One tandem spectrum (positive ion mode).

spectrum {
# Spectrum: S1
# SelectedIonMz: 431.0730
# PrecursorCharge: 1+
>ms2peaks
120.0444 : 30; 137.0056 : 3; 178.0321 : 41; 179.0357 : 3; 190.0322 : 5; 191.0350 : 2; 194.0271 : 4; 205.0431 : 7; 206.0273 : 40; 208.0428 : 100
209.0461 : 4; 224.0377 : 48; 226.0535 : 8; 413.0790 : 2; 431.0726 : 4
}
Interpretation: Likely formula C20H18N2O5S2 ([M+H]+, ion C20H19N2O5S2+). A better scan would help confirm this. Retention 318 s.
Peaks:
120.0444 C7H6NO+
178.0321 C9H8NOS+
190.0322 C10H8NOS+
205.0431 C10H9N2OS+
206.0273 C10H8NO2S+
208.0428 C10H10NO2S+
224.0377 C10H10NO3S+
226.0535 C10H12NO3S+
431.0726 C20H19N2O5S2+ (precursor)

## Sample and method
Organism or sample type: Pseudomonas
Acquired on: Q Exactive
Study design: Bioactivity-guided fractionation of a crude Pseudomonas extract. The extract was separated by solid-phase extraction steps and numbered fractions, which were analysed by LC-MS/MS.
Sample: fraction: 3
Study: Fractions Pseudomonas
Repository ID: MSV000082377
